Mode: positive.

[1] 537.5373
61.0765 1
254.2479 1
281.2954 29 C18H37N2+
282.2795 100 C18H36NO+
283.2829 21
284.2858 1
299.3060 21 C18H39N2O+
300.3095 5
537.5378 4 precursor
Result: [M+H]+ of C34H68N2O2; a weak lead is N-[2-(hexadecanoylamino)ethyl]hexadecanamide, CCCCCCCCCCCCCCCC(=O)NCCNC(=O)CCCCCCCCCCCCCCC or something close to it. Likely class: Fatty Acyls. Elutes at 7.4 min.
Candidates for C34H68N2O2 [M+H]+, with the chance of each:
  N-[2-(hexadecanoylamino)ethyl]hexadecanamide, CCCCCCCCCCCCCCCC(=O)NCCNC(=O)CCCCCCCCCCCCCCC 0.68
  none of these 0.32

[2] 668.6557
57.0704 18 C4H9+
60.0449 100 C2H6NO+
69.0702 19 C5H9+
81.0701 28 C6H9+
83.0857 18 C6H11+
95.0857 40 C7H11+
97.1013 18 C7H13+
109.1015 19 C8H13+
264.2688 40 C18H34N+
266.2847 24 C18H36N+
282.2794 38 C18H36NO+
284.2953 32 C18H38NO+
292.3000 17 C20H38N+
650.6443 27 C42H84NO3+ (loss of H2O)
Result: Likely the lipid Cer 42:0;O3 (C42H85NO4, [M+H]+). Elutes at 7.3 min.

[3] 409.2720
55.0548 3
57.0340 11 C3H5O+
57.0704 12 C4H9+
69.0702 12 C5H9+
71.0859 8 C5H11+
81.0701 5 C6H9+
83.0858 15 C6H11+
89.0599 8 C4H9O2+
95.0857 10 C7H11+
97.1014 13 C7H13+
109.1014 6 C8H13+
111.1172 7 C8H15+
113.0001 79 CH6O4P+
169.0264 100 C4H10O5P+
Result: C20H42O6P+; most likely C20H41O6P as [M+H]+. No structure assigned. Elutes at 7.3 min.
Candidates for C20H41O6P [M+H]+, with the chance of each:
  CCCCCCCCCCCCCCCC1OCC(COP(=O)(O)OC)O1 (in silico) 0.19
  none of these 0.81

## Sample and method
Sample origin: Mus musculus
MS platform: Q-Exactive
Study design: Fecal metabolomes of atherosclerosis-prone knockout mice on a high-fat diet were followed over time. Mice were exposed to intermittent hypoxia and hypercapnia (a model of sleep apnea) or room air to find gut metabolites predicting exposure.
This injection: material: feces
Title: assorted dataset
MassIVE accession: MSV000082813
